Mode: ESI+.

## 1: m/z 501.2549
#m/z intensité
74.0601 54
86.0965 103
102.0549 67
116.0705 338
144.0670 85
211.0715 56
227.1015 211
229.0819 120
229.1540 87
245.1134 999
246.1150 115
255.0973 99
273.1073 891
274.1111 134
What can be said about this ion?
Likely formula C22H36N4O9 ([M+H]+, ion C22H37N4O9+). (p = 0.89). It comes off at 3.5 min.
Peak assignments: 273.1073 = C11H17N2O6+ | 255.0973 = C11H15N2O5+ | 245.1134 = C10H17N2O5+ | 229.1540 = C11H21N2O3+ | 229.0819 = C9H13N2O5+ | 227.1015 = C10H15N2O4+ | 211.0715 = C9H11N2O4+ | 116.0705 = C5H10NO2+ | 102.0549 = C4H8NO2+ | 86.0965 = C5H12N+ | 74.0601 = C3H8NO+
Chance of each structure for C22H36N4O9 [M+H]+: CCC(C)C(NC(=O)C(CCC(=O)O)NC(=O)C(NC(C)=O)C(C)O)C(=O)N1CCCC1C(=O)O (in silico) (0.12) | other (0.88)

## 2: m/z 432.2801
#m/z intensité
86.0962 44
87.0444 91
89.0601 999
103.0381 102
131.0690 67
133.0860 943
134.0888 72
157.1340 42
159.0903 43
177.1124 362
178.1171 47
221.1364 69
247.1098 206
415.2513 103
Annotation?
[M+NH4]+ of C18H38O10, probably Nonaethylene glycol, OCCOCCOCCOCCOCCOCCOCCOCCOCCO. Likely class: Organooxygen compounds. (p = 0.84). It comes off at 3.5 min.
Peak assignments: 415.2513 = C18H39O10+ (loss of NH3) | 177.1124 = C8H17O4+ (*CCOCCOCCOCCO) | 133.0860 = C6H13O3+ (*CCOCCOCCO) | 131.0690 = C6H11O3+ | 103.0381 = C4H7O3+ | 89.0601 = C4H9O2+ (*CCOCCO) | 87.0444 = C4H7O2+
Chance of each structure for C18H38O10 [M+NH4]+: Nonaethylene glycol, OCCOCCOCCOCCOCCOCCOCCOCCOCCO (0.84) | other (0.16)

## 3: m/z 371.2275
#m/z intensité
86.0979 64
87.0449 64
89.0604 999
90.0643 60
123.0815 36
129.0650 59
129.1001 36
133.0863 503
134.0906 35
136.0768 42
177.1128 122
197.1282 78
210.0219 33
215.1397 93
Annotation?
[M+H]+ of C16H34O9, probably Octaethylene glycol, OCCOCCOCCOCCOCCOCCOCCOCCO. Likely class: Organooxygen compounds. (p = 0.87). It comes off at 3.3 min.
Peak assignments: 177.1128 = C8H17O4+ (*CCOCCOCCOCCO) | 133.0863 = C6H13O3+ (*CCOCCOCCO) | 89.0604 = C4H9O2+ (*CCOCCO) | 87.0449 = C4H7O2+
Chance of each structure for C16H34O9 [M+H]+: Octaethylene glycol, OCCOCCOCCOCCOCCOCCOCCOCCO (0.87) | other (0.13)

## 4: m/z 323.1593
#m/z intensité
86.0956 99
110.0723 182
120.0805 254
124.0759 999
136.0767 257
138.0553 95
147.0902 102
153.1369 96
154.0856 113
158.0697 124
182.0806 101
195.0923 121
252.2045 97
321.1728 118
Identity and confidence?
The ion is C16H23N2O5+. This scan alone may not settle the call. (p = 0.95). It comes off at 3.4 min.
Peak assignments: 195.0923 = C13H11N2+ | 182.0806 = C9H12NO3+ | 154.0856 = C8H12NO2+ | 138.0553 = C7H8NO2+ | 136.0767 = C8H10NO+ | 124.0759 = C7H10NO+ | 120.0805 = C8H10N+ | 86.0956 = C5H12N+

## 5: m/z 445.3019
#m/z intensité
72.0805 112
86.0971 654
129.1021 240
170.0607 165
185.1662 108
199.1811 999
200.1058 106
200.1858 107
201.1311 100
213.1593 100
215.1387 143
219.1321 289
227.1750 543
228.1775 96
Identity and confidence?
Best ion formula, uncertain: C21H41N4O6+. (p = 0.52). It comes off at 3.4 min.
Peak assignments: 227.1750 = C12H23N2O2+ | 219.1321 = C9H19N2O4+ | 215.1387 = C10H19N2O3+ | 213.1593 = C11H21N2O2+ | 199.1811 = C11H23N2O+ | 185.1662 = C10H21N2O+ | 170.0607 = C11H8NO+ | 129.1021 = C6H13N2O+ | 86.0971 = C5H12N+ | 72.0805 = C4H10N+

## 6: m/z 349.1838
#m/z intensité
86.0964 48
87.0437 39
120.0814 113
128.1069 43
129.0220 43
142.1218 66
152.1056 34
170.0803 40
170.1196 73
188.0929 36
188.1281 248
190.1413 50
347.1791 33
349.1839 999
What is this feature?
Best ion formula, uncertain: C18H23F2N4O+. This scan alone may not settle the call. (p = 0.69). It comes off at 3.1 min.
Peak assignments: 190.1413 = C10H18F2N+ | 142.1218 = C8H16NO+ | 128.1069 = C7H14NO+ | 86.0964 = C5H12N+

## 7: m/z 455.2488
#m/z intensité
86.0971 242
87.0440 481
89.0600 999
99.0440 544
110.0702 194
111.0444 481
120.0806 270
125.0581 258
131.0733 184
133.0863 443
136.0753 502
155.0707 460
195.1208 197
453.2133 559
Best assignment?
Low-mass fragments fit 120.0806 C8H10N+, 89.0600 C4H9O2+, 87.0440 C4H7O2+, 86.0971 C5H12N+. Commonly read as 120.0806 (phenylalanine immonium), 89.0600 (polyethylene glycol unit), 86.0971 (leucine or isoleucine immonium), though other structures fit. It comes off at 3.5 min.

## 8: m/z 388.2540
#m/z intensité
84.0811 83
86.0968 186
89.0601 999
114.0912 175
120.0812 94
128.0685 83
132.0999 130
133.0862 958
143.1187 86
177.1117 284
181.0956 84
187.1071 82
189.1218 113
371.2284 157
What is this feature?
[M+NH4]+ of C16H34O9; best candidate, uncertain: Octaethylene glycol, OCCOCCOCCOCCOCCOCCOCCOCCO. (p = 0.65). It comes off at 3.3 min.
Peak assignments: 371.2284 = C16H35O9+ (loss of NH3) | 177.1117 = C8H17O4+ | 133.0862 = C6H13O3+ | 89.0601 = C4H9O2+
Chance of each structure for C16H34O9 [M+NH4]+: Octaethylene glycol, OCCOCCOCCOCCOCCOCCOCCOCCO (0.65) | other (0.35)

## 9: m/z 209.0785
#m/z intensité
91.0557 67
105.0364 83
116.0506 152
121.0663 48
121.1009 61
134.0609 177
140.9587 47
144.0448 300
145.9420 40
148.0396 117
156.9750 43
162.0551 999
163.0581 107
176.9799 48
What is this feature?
No confident match or formula. It comes off at 1.7 min.

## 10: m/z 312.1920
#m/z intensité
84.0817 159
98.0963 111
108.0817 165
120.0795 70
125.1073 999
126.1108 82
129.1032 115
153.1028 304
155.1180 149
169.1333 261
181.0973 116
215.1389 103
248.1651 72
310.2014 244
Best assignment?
Low-mass fragments fit 129.1032 C6H13N2O+, 125.1073 C7H13N2+, 108.0817 C7H10N+, 98.0963 C6H12N+, 84.0817 C5H10N+. Commonly read as 84.0817 (lysine or pipecolate immonium), though other structures fit. Tentative formulas, best first: C15H26N3O4+ 0.38. It comes off at 3.2 min.

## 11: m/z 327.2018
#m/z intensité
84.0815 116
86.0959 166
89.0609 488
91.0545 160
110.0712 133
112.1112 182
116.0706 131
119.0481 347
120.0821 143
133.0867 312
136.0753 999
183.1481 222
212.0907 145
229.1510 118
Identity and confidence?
Low-mass fragments fit 116.0706 C5H10NO2+, 112.1112 C7H14N+, 91.0545 C7H7+, 89.0609 C4H9O2+, 86.0959 C5H12N+, 84.0815 C5H10N+. Commonly read as 91.0545 (benzyl or tropylium), 89.0609 (polyethylene glycol unit), 86.0959 (leucine or isoleucine immonium), though other structures fit. It comes off at 3.1 min.

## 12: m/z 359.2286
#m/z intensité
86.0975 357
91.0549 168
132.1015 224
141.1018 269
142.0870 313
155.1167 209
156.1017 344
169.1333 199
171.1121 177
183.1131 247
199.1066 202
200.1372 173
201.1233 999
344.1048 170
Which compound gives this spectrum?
Tentatively Asn-Ile-Leu, CCC(C)C(NC(=O)C(N)CC(N)=O)C(=O)NC(CC(C)C)C(=O)O or a related isomer (C16H30N4O5, [M+H]+). Likely class: Polypeptides. This scan alone may not settle the call. (p = 0.52). It comes off at 3.5 min.
Peak assignments: 201.1233 = C9H17N2O3+ | 199.1066 = C9H15N2O3+ | 183.1131 = C9H15N2O2+ | 171.1121 = C8H15N2O2+ | 169.1333 = C9H17N2O+ | 156.1017 = C8H14NO2+ | 155.1167 = C8H15N2O+ | 142.0870 = C7H12NO2+ | 141.1018 = C7H13N2O+ | 132.1015 = C6H14NO2+ | 91.0549 = C7H7+ | 86.0975 = C5H12N+

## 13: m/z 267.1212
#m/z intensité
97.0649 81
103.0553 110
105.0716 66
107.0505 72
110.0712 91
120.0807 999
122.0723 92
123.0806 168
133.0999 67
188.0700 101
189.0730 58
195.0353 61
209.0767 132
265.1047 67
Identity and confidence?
Low-mass fragments fit 120.0807 C8H10N+, 103.0553 C8H7+. Commonly read as 120.0807 (phenylalanine immonium), though other structures fit. It comes off at 1.6 min.

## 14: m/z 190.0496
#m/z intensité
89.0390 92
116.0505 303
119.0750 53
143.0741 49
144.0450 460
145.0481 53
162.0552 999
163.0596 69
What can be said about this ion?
[M+H]+ of C10H7NO3, probably Kynurenic acid, O=C(O)c1cc(=O)c2ccccc2[nH]1. Likely class: Quinolines and derivatives. (p = 0.79). It comes off at 1.4 min.
Peak assignments: 162.0552 = C9H8NO2+ (loss of CO) | 144.0450 = C9H6NO+ (loss of CH2O2) | 116.0505 = C8H6N+ (loss of C2H2O3) | 89.0390 = C7H5+
Chance of each structure for C10H7NO3 [M+H]+: Kynurenic acid, O=C(O)c1cc(=O)c2ccccc2[nH]1 (0.79) | 8-hydroxy-2-quinolinecarboxylic acid, O=C(O)c1ccc2cccc(O)c2n1 (0.05) | other (0.16)

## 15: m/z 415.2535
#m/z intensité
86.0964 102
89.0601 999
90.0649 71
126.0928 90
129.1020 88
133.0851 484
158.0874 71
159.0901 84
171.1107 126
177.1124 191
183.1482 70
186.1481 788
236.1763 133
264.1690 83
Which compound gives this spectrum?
Low-mass fragments fit 89.0601 C4H9O2+, 86.0964 C5H12N+. Commonly read as 89.0601 (polyethylene glycol unit), though other structures fit. It comes off at 3.5 min.

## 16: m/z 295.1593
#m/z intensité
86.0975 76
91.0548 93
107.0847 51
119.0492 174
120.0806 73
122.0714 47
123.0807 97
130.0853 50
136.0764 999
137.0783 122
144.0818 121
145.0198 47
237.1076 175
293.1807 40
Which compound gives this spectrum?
Low-mass fragments fit 144.0818 C10H10N+, 136.0764 C8H10NO+, 120.0806 C8H10N+, 91.0548 C7H7+, 86.0975 C5H12N+. Commonly read as 136.0764 (tyrosine immonium), though other structures fit. It comes off at 1.6 min.

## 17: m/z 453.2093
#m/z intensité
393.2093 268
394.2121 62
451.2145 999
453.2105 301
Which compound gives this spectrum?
Best ion formula, uncertain: C18H38KO10+. This ion alone may not settle the call. Much of the strong signal is not assigned to this ion. It comes off at 3.5 min.

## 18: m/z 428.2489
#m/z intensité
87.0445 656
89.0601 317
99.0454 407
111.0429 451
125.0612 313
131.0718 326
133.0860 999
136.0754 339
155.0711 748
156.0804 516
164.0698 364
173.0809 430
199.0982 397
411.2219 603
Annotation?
Neutral losses: NH3 to 411.2219. Low-mass fragments fit 156.0804 C11H10N+, 89.0601 C4H9O2+, 87.0445 C4H7O2+. Commonly read as 89.0601 (polyethylene glycol unit), though other structures fit. It comes off at 3.3 min.

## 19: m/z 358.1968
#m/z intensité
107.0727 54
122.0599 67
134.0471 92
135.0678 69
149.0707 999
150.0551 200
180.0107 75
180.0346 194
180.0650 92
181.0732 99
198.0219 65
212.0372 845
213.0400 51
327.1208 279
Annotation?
Reads as metal adduct ion. (p = 0.52). It comes off at 3.6 min.

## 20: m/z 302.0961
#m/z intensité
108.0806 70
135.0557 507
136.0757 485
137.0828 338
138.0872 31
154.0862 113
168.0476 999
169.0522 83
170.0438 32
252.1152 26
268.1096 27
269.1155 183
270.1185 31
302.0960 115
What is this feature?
[M+H]+ of C15H15N3O2S; best candidate, uncertain: Cc1c[nH]c(CSc2nc3ccc(O)cc3[nH]2)c(C)c1=O. (p = 0.57). It comes off at 2.0 min.
Peak assignments: 302.0960 = precursor | 168.0476 = C8H10NOS+ | 154.0862 = C8H12NO2+ | 136.0757 = C8H10NO+ | 135.0557 = C7H7N2O+ | 108.0806 = C7H10N+
Chance of each structure for C15H15N3O2S [M+H]+: Cc1c[nH]c(CSc2nc3ccc(O)cc3[nH]2)c(C)c1=O (0.57) | COc1ccnc(CSc2nc3c(O)cccc3[nH]2)c1C (in silico) (0.04) | other (0.39)

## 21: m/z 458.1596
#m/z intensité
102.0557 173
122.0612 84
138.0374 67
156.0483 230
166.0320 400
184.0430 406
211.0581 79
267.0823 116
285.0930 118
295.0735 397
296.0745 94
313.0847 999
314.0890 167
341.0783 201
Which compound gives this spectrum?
Best ion formula, uncertain: C19H28N3O8S+. (p = 0.60). It comes off at 2.1 min.
Peak assignments: 341.0783 = C14H17N2O6S+ | 313.0847 = C13H17N2O5S+ | 285.0930 = C17H17O2S+ | 211.0581 = C14H11S+ | 184.0430 = C8H10NO2S+ | 166.0320 = C8H8NOS+ | 156.0483 = C7H10NOS+ | 138.0374 = C7H8NS+ | 122.0612 = C7H8NO+ | 102.0557 = C4H8NO2+

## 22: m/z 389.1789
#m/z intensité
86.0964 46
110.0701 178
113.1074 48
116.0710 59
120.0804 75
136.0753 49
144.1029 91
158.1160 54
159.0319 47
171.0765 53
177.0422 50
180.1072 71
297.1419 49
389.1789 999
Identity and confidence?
Best ion formula, uncertain: C19H25N4O5+. This scan alone may not settle the call. (p = 0.68). It comes off at 3.0 min.
Peak assignments: 389.1789 = precursor | 171.0765 = C7H11N2O3+ | 144.1029 = C7H14NO2+ | 136.0753 = C8H10NO+ | 120.0804 = C8H10N+ | 116.0710 = C5H10NO2+ | 113.1074 = C6H13N2+ | 110.0701 = C5H8N3+ | 86.0964 = C5H12N+

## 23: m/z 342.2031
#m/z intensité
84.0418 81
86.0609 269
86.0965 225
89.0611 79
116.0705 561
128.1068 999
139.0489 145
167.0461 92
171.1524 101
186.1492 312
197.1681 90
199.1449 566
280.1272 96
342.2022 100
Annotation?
Low-mass fragments fit 116.0705 C5H10NO2+, 86.0965 C5H12N+, 86.0609 C4H8NO+. Tentative formulas, best first: C16H28N3O5+ 0.22. It comes off at 3.2 min.

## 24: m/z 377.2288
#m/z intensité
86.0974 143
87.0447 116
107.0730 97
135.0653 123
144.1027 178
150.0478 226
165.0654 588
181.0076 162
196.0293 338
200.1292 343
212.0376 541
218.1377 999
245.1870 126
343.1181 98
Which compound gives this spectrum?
Likely formula C17H32N2O7 ([M+H]+, ion C17H33N2O7+). Likely class: Carboxylic acids and derivatives. This scan alone may not settle the call. (p = 0.89). It comes off at 3.0 min.
Peak assignments: 245.1870 = C12H25N2O3+ | 218.1377 = C10H20NO4+ | 200.1292 = C10H18NO3+ | 181.0076 = C3H5N2O7+ | 165.0654 = C8H9N2O2+ | 144.1027 = C7H14NO2+ | 135.0653 = C5H11O4+ | 87.0447 = C4H7O2+ | 86.0974 = C5H12N+

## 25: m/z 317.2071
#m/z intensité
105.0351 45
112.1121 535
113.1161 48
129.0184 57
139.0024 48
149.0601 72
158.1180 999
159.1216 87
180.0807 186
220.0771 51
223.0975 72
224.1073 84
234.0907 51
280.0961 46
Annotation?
Likely formula C15H28N2O5 ([M+H]+, ion C15H29N2O5+). Likely class: Carboxylic acids and derivatives. (p = 0.84). It comes off at 3.2 min.
Peak assignments: 158.1180 = C8H16NO2+ | 149.0601 = C9H9O2+ | 129.0184 = C5H5O4+ | 112.1121 = C7H14N+

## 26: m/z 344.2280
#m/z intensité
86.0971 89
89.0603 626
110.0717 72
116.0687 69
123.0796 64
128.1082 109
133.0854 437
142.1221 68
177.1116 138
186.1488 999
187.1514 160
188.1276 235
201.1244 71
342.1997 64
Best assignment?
Best ion formula, uncertain: C14H34NO8+. (p = 0.76). It comes off at 3.1 min.
Peak assignments: 188.1276 = C9H18NO3+ | 186.1488 = C10H20NO2+ | 177.1116 = C8H17O4+ | 133.0854 = C6H13O3+ | 123.0796 = C8H11O+ | 89.0603 = C4H9O2+

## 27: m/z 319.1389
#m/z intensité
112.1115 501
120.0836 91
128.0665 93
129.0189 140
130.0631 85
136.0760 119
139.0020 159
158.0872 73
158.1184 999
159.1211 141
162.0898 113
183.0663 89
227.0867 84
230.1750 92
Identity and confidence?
Best ion formula, uncertain: C15H19N4O4+. This spectrum alone may not be enough to confirm it. It comes off at 3.2 min.

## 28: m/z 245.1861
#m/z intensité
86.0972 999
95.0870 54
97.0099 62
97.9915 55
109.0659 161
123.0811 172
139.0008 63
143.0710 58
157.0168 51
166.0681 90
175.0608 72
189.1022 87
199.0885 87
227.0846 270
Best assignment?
Best ion formula, uncertain: C12H25N2O3+. Likely class: Carboxylic acids and derivatives. (p = 0.56). It comes off at 3.0 min.
Peak assignments: 143.0710 = C7H11O3+ | 123.0811 = C8H11O+ | 109.0659 = C7H9O+ | 86.0972 = C5H12N+

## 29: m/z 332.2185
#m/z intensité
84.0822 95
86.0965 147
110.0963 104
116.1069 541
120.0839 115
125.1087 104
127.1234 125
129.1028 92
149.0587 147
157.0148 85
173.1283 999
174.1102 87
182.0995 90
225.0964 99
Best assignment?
Likely formula C15H29N3O5 ([M+H]+, ion C15H30N3O5+). Likely class: Carboxylic acids and derivatives. This scan alone may not settle the call. (p = 0.89). It comes off at 2.9 min.
Peak assignments: 173.1283 = C8H17N2O2+ | 149.0587 = C9H9O2+ | 129.1028 = C6H13N2O+ | 127.1234 = C7H15N2+ | 116.1069 = C6H14NO+ | 110.0963 = C7H12N+ | 86.0965 = C5H12N+

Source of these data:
Sample origin: Homo sapiens
Mass spectrometer: maXis
Extract: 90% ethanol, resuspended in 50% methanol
Material: feces (swab extract)
Method: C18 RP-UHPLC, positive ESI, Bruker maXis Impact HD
Project: feeding study
Keywords: human, fecal, swab wash test
